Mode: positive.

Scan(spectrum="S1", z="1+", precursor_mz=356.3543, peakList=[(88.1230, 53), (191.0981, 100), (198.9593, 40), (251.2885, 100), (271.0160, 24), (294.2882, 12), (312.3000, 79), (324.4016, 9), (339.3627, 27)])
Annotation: Best ion formula, uncertain: C22H46NO2+. Elutes at 10.4 min.

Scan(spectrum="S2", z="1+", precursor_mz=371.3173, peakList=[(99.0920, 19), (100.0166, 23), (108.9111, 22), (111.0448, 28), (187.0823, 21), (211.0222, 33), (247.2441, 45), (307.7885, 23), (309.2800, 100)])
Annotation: Peaks explained: 309.2800 C20H37O2+, 111.0448 C6H7O2+. Best ion formula, uncertain: C22H43O4+. Elutes at 11.0 min.

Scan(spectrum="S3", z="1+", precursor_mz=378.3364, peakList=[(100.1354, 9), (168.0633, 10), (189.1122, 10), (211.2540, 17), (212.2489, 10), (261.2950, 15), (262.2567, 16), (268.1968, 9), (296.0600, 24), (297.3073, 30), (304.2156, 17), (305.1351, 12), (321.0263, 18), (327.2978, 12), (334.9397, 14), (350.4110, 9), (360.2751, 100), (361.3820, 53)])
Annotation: Best ion formula, uncertain: C22H45NNaO2+. This ion alone may not settle the call. Some main peaks are unassigned, so the spectrum may be mixed. Elutes at 10.3 min.

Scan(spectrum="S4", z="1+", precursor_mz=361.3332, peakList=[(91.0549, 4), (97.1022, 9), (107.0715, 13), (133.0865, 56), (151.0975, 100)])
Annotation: Tentatively 2-[2-(2-pentadecoxyethoxy)ethoxy]ethanol, CCCCCCCCCCCCCCCOCCOCCOCCO or a related isomer (C21H44O4, [M+H]+). Class: Organooxygen compounds. Confidence 0.52. Elutes at 10.8 min.
Structure candidates for C21H44O4 [M+H]+, most likely first: 2-[2-(2-pentadecoxyethoxy)ethoxy]ethanol, CCCCCCCCCCCCCCCOCCOCCOCCO: 31%; not listed: 69%

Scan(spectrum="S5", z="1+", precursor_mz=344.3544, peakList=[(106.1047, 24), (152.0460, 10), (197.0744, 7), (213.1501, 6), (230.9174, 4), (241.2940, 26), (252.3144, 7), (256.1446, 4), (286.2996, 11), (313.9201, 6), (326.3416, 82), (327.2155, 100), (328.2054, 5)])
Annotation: Best ion formula, uncertain: C21H46NO2+. Some main peaks are unassigned, so the spectrum may be mixed. Elutes at 11.0 min.

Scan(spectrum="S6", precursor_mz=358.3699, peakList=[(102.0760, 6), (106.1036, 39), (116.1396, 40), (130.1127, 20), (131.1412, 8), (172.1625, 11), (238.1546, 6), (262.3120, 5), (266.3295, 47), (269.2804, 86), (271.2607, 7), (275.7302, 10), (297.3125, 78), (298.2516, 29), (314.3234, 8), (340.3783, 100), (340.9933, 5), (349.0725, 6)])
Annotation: Best ion formula, uncertain: C22H48NO2+. Elutes at 10.9 min.

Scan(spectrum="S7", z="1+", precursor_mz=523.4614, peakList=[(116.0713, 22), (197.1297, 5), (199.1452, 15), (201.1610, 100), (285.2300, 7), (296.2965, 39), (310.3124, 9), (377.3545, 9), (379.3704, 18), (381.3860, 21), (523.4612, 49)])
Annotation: Small ions: 116.0713 C5H10NO2+. Tentative formulas, best first: C30H59N4O3+ (100% of fragment height). Top candidate: [M+H]+ of C30H58N4O3. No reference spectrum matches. Elutes at 10.3 min.

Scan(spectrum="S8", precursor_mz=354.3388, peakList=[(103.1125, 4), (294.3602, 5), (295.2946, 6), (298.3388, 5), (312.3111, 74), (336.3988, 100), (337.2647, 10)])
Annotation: Best ion formula, uncertain: C22H44NO2+. A better scan would help confirm this. Some main peaks are unassigned, so the spectrum may be mixed. Elutes at 10.3 min.

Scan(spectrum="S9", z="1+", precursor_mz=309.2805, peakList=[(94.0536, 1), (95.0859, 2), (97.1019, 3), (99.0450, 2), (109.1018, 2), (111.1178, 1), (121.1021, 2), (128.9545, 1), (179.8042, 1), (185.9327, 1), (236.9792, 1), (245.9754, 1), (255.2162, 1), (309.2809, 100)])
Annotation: C20H37O2+; most likely C20H36O2 as [M+H]+. No structure assigned. Confidence 0.75. Elutes at 10.9 min.

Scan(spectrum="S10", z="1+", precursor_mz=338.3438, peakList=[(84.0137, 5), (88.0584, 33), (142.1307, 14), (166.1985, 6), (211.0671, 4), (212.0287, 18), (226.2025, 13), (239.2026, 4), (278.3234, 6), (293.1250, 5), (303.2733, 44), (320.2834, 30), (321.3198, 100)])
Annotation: Best ion formula, uncertain: C22H44NO+. A better scan would help confirm this. Some main peaks are unassigned, so the spectrum may be mixed. Elutes at 10.3 min.

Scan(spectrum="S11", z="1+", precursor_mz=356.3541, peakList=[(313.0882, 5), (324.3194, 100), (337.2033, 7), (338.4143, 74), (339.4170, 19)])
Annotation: Composition C22H46NO2+; not identified further. Some main peaks are unassigned, so the spectrum may be mixed. Elutes at 11.1 min.

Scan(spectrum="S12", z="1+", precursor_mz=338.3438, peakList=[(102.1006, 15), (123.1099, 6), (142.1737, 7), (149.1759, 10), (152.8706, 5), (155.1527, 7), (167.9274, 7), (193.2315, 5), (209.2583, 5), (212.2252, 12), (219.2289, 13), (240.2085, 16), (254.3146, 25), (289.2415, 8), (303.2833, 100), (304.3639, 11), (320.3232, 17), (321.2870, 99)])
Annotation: Best ion formula, uncertain: C22H44NO+. A better scan would help confirm this. Some main peaks are unassigned, so the spectrum may be mixed. Elutes at 10.6 min.

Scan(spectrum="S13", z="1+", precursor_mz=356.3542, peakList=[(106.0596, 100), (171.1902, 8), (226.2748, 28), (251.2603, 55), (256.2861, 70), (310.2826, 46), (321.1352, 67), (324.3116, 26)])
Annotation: Composition C22H46NO2+; not identified further. Elutes at 10.7 min.

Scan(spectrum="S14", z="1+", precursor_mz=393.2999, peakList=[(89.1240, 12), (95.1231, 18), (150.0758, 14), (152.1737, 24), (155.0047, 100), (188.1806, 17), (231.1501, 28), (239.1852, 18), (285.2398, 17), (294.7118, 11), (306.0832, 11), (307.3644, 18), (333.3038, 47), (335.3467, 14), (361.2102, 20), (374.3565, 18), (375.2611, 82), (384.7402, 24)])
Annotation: Best ion formula, uncertain: C22H42NaO4+. This ion alone may not settle the call. Some main peaks are unassigned, so the spectrum may be mixed. Elutes at 10.9 min.

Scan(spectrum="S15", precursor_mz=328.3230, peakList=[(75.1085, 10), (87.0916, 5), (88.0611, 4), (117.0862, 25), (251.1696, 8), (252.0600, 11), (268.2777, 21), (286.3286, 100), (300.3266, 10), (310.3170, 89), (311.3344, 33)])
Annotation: Best ion formula, uncertain: C20H42NO2+. Some main peaks are unassigned, so the spectrum may be mixed. Elutes at 10.7 min.

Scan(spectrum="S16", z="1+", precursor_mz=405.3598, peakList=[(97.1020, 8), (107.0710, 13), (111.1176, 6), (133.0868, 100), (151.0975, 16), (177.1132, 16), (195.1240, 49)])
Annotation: C23H49O5+; most likely C23H48O5 as [M+H]+. No structure assigned. Confidence 0.99. Elutes at 10.4 min.
Structure candidates for C23H48O5 [M+H]+, most likely first: 2-[2-[2-(2-pentadecoxyethoxy)ethoxy]ethoxy]ethanol, CCCCCCCCCCCCCCCOCCOCCOCCOCCO: 30%; not listed: 70%

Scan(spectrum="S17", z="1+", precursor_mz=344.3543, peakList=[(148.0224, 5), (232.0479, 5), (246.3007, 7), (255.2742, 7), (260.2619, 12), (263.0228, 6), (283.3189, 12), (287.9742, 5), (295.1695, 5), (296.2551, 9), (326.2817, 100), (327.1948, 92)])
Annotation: Best ion formula, uncertain: C21H46NO2+. Some main peaks are unassigned, so the spectrum may be mixed. Elutes at 10.3 min.

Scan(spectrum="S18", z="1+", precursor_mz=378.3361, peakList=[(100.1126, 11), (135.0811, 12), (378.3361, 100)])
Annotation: Composition C22H45NNaO2+; not identified further. This ion alone may not settle the call. Elutes at 11.1 min.

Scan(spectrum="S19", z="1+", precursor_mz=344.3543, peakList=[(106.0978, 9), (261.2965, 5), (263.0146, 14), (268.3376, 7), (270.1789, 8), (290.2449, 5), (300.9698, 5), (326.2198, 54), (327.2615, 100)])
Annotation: Best ion formula, uncertain: C21H46NO2+. A better scan would help confirm this. Some main peaks are unassigned, so the spectrum may be mixed. Elutes at 10.9 min.

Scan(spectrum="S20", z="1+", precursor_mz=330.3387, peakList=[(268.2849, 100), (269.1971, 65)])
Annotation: Best ion formula, uncertain: C20H44NO2+. Some main peaks are unassigned, so the spectrum may be mixed. Elutes at 10.6 min.

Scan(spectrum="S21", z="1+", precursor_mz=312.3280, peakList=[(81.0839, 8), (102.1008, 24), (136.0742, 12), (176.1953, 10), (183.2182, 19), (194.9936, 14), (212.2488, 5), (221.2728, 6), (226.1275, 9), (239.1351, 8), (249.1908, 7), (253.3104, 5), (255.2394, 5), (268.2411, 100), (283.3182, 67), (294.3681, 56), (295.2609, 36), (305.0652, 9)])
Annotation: Best ion formula, uncertain: C20H42NO+. A better scan would help confirm this. Some main peaks are unassigned, so the spectrum may be mixed. Elutes at 10.3 min.

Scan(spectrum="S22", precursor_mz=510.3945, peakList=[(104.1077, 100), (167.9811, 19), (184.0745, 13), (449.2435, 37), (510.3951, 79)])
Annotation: Assigned ions: 184.0745 C5H15NO4P+, 104.1077 C5H14NO+. A weak lead: LPC O-18:0, C26H56NO6P, [M+H]+. Confidence 0.68. Elutes at 10.4 min.

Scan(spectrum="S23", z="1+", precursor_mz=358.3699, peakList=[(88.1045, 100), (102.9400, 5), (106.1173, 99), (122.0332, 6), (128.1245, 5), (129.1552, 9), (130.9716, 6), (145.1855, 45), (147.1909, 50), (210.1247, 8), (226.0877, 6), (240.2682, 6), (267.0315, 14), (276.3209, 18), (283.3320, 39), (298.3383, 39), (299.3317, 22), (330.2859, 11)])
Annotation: Composition C22H48NO2+; not identified further. Some main peaks are unassigned, so the spectrum may be mixed. Elutes at 11.0 min.

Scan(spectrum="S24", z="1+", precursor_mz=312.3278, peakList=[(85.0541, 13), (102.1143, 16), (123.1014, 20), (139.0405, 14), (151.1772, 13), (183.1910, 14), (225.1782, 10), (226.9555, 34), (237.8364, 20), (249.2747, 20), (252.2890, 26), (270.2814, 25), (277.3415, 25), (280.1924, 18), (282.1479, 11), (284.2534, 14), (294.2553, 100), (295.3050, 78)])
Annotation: Mass differences fit C3H6 to 270.2814. Best ion formula, uncertain: C20H42NO+. Some main peaks are unassigned, so the spectrum may be mixed. Elutes at 10.8 min.

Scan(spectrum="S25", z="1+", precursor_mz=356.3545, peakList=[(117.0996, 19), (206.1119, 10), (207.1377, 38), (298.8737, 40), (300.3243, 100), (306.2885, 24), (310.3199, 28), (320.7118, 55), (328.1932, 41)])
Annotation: Best ion formula, uncertain: C22H46NO2+. Some main peaks are unassigned, so the spectrum may be mixed. Elutes at 10.9 min.

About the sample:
Sample origin: Homo sapiens
Acquired on: LTQ Orbitrap Velos
This injection: treatment: GFP plasmid; time: 48 h; strain: HEK293T; material: cells
Study: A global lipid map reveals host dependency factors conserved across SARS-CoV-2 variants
